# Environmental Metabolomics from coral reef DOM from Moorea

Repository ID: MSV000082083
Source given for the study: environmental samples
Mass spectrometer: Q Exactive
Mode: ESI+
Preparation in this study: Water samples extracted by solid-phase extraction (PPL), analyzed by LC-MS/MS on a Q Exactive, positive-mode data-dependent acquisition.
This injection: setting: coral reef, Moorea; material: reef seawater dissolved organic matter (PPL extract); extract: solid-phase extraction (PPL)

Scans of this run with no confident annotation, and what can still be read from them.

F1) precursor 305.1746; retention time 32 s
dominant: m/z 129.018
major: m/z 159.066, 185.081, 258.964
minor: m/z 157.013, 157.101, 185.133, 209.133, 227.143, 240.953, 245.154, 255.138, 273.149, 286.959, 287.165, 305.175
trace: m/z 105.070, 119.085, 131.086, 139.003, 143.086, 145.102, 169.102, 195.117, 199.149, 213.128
Tentative composition C18H25O4+. This ion alone may not settle the call. Estimated probability 0.61.
Fragment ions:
- 305.175: C18H25O4+ precursor
- 287.165: C18H23O3+ (loss of H2O)
- 273.149: C17H21O3+ (loss of CH4O)
- 255.138: C17H19O2+ (loss of CH6O2)
- 245.154: C16H21O2+ (loss of C2H4O2)
- 227.143: C16H19O+ (loss of C2H6O3)
- 213.128: C15H17O+ (loss of C3H8O3)
- 209.133: C16H17+ (loss of C2H8O4)
- 199.149: C15H19+ (loss of C3H6O4)
- 185.133: C14H17+ (loss of C4H8O4)
- 185.081: C9H13O4+ (loss of C9H12)
- 159.066: C7H11O4+ (loss of C11H14)
- 157.101: C12H13+ (loss of C6H12O4)
- 143.086: C11H11+ (loss of C7H14O4)
- 129.018: C5H5O4+ (loss of C13H20)

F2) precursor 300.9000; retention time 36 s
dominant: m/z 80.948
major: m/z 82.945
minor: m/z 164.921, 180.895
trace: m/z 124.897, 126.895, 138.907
Likely inorganic or metal-containing ion. Estimated probability 0.65.

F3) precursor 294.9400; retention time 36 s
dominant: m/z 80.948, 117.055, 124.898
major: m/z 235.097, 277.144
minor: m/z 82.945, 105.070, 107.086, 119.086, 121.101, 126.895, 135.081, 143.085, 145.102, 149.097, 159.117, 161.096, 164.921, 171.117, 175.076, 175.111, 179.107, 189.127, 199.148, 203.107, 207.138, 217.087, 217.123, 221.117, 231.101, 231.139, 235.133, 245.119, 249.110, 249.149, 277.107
Likely inorganic or metal-containing ion. A better scan would help confirm this. Estimated probability 0.64.

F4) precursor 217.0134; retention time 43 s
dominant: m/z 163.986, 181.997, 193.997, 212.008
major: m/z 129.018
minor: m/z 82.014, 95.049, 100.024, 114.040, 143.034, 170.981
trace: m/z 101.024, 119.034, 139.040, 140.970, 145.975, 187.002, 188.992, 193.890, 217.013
Low-mass fragments fit 143.034 C6H7O4+. No formula scored well. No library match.

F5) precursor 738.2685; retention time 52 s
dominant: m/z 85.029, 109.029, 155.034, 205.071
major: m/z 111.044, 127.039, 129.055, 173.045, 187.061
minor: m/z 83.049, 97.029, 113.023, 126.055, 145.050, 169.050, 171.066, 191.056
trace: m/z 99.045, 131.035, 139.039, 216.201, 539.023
C27H48NO22+; most likely C27H44O22 as [M+NH4]+. No structure assigned. A better scan would help confirm this. Estimated probability 0.70.
Fragment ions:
- 205.071: C8H13O6+
- 191.056: C7H11O6+
- 187.061: C8H11O5+
- 173.045: C7H9O5+
- 171.066: C8H11O4+
- 169.050: C8H9O4+
- 155.034: C7H7O4+
- 145.050: C6H9O4+
- 139.039: C7H7O3+
- 129.055: C6H9O3+
- 127.039: C6H7O3+
- 113.023: C5H5O3+
- 111.044: C6H7O2+
- 109.029: C6H5O2+
- 99.045: C5H7O2+
- 97.029: C5H5O2+
- 85.029: C4H5O2+
- 83.049: C5H7O+

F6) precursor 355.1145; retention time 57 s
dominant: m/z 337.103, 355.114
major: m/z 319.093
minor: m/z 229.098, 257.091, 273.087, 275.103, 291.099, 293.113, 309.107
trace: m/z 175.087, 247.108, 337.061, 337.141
C15H19N2O8+; most likely C15H18N2O8 as [M+H]+. No structure assigned. Estimated probability 0.87.
Fragment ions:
- 355.114: C15H19N2O8+ precursor
- 337.103: C15H17N2O7+ (loss of H2O)
- 319.093: C15H15N2O6+ (loss of 2 H2O)
- 293.113: C14H17N2O5+ (loss of CH2O3)
- 291.099: C14H15N2O5+ (loss of CH2O2 + H2O)
- 275.103: C14H15N2O4+ (loss of CH4O4)
- 273.087: C14H13N2O4+ (loss of CH6O4)
- 257.091: C14H13N2O3+ (loss of CH6O5)
- 247.108: C13H15N2O3+ (loss of C2H4O5)
- 229.098: C13H13N2O2+ (loss of C2H6O6)
Structure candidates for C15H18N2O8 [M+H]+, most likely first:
- O=C(O)CCCC(NC=CC1=CC(C(=O)O)=NC(C(=O)O)C1)C(=O)O (in silico) (8%)
- Nc1c(CC(=O)O)c(N)c(CC(=O)O)c(CC(=O)O)c1CCC(=O)O (4%)
- Nc1c(CCC(=O)O)c(CC(=O)O)c(N)c(CC(=O)O)c1CC(=O)O (3%)
- not listed (85%)

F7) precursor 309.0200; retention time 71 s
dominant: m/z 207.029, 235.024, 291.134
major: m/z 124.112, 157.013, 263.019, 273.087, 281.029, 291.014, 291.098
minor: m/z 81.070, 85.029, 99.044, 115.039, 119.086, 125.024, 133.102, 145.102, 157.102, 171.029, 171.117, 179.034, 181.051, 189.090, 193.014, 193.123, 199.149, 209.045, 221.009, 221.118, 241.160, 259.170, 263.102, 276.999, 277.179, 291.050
Low-mass fragments fit 171.029 C7H7O5+, 157.013 C6H5O5+, 115.039 C5H7O3+, 99.044 C5H7O2+, 85.029 C4H5O2+, 81.070 C6H9+. No formula scored well. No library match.

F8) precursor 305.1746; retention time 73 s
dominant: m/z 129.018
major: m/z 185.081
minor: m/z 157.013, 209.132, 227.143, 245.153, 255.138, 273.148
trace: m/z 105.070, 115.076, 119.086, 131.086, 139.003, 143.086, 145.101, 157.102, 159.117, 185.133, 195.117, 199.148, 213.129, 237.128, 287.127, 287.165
Tentative composition C18H25O4+. This ion alone may not settle the call. Estimated probability 0.53.
Fragment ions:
- 287.165: C18H23O3+ (loss of H2O)
- 273.148: C17H21O3+ (loss of CH4O)
- 255.138: C17H19O2+ (loss of CH6O2)
- 245.153: C16H21O2+ (loss of C2H4O2)
- 227.143: C16H19O+ (loss of C2H6O3)
- 213.129: C15H17O+ (loss of C3H8O3)
- 209.132: C16H17+ (loss of C2H8O4)
- 199.148: C15H19+ (loss of C3H6O4)
- 195.117: C15H15+ (loss of C3H10O4)
- 185.133: C14H17+ (loss of C4H8O4)
- 185.081: C9H13O4+ (loss of C9H12)
- 157.102: C12H13+ (loss of C6H12O4)
- 143.086: C11H11+ (loss of C7H14O4)
- 129.018: C5H5O4+ (loss of C13H20)
- 105.070: C8H9+

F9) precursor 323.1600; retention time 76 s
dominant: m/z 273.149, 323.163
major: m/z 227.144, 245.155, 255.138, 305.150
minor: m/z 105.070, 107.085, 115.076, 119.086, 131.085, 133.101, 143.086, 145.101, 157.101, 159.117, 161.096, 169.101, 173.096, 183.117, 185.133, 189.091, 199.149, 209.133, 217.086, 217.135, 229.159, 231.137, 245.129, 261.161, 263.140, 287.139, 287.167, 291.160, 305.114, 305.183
Reads as calcium adduct ion (CaC16H29NOS+). Estimated probability 0.56.

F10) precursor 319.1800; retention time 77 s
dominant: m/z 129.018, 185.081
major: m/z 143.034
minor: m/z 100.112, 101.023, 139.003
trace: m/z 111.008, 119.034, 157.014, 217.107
Low-mass fragments fit 101.023 C4H5O3+, 100.112 C6H14N+. No formula scored well. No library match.

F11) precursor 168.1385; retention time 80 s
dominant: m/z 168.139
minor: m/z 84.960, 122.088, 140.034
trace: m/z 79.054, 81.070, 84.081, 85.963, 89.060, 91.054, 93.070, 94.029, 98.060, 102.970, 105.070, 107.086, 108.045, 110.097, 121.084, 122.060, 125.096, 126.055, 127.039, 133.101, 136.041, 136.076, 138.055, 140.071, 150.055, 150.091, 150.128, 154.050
C10H18NO+; most likely C10H17NO as [M+H]+. No structure assigned.

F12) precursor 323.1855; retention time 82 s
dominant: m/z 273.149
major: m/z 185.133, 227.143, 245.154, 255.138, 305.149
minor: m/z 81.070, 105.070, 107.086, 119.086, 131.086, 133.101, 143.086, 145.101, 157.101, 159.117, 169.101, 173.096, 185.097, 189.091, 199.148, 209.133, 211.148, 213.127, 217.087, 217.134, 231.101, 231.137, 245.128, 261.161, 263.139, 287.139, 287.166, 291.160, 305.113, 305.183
C18H27O5+; most likely C18H26O5 as [M+H]+. No structure assigned. Estimated probability 0.88.
Fragment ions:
- 291.160: C17H23O4+ (loss of CH4O)
- 273.149: C17H21O3+ (loss of CH6O2)
- 255.138: C17H19O2+ (loss of CH8O3)
- 245.154: C16H21O2+ (loss of C2H6O3)
- 227.143: C16H19O+ (loss of C2H8O4)
- 213.127: C15H17O+ (loss of C3H10O4)
- 211.148: C16H19+ (loss of C2H8O5)
- 209.133: C16H17+ (loss of C2H10O5)
- 199.148: C15H19+ (loss of C3H8O5)
- 189.091: C12H13O2+ (loss of C6H14O3)
- 185.133: C14H17+ (loss of C4H10O5)
- 173.096: C12H13O+ (loss of C6H14O4)
- 169.101: C13H13+ (loss of C5H14O5)
- 159.117: C12H15+ (loss of C6H12O5)
- 157.101: C12H13+ (loss of C6H14O5)
- 143.086: C11H11+ (loss of C7H16O5)
- 133.101: C10H13+ (loss of C8H14O5)
- 119.086: C9H11+
- 107.086: C8H11+
- 105.070: C8H9+
- 81.070: C6H9+

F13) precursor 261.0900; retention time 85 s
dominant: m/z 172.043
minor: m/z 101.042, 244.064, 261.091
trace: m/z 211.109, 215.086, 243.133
C10H17N2O4S+; most likely C10H16N2O4S as [M+H]+. No structure assigned. Class: Carboxylic acids and derivatives. Estimated probability 0.90.
Fragment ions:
- 261.091: C10H17N2O4S+ precursor
- 244.064: C10H14NO4S+ (loss of NH3)
- 172.043: C7H10NO2S+ (loss of C3H7NO2)
- 101.042: C5H9S+ (loss of C5H8N2O4)

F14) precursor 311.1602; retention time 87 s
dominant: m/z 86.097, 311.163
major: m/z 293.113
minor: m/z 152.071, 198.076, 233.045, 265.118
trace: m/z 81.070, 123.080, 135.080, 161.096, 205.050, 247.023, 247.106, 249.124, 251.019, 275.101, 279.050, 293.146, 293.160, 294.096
Candidate ion formulas, none certain: C15H23N2O5+ (53% of fragment height). If right, neutral C15H22N2O5, [M+H]+. If C15H23N2O5+: main product ions: 265.118 C13H17N2O4+, 249.124 C13H17N2O3+, 198.076 C9H12NO4+, 152.071 C8H10NO2+, 86.097 C5H12N+. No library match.

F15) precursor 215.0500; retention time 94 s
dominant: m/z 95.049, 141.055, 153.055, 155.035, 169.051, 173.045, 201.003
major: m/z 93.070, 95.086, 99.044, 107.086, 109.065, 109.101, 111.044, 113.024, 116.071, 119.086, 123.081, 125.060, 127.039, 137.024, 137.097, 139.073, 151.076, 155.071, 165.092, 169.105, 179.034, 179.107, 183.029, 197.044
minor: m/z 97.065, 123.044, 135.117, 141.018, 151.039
Low-mass fragments fit 155.071 C8H11O3+, 153.055 C8H9O3+, 141.055 C7H9O3+, 127.039 C6H7O3+, 125.060 C7H9O2+, 123.081 C8H11O+, 123.044 C7H7O2+, 116.071 C5H10NO2+, 113.024 C5H5O3+, 111.044 C6H7O2+, 109.065 C7H9O+, 99.044 C5H7O2+, 97.065 C6H9O+, 95.086 C7H11+, 95.049 C6H7O+, 93.070 C7H9+. No formula scored well. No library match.
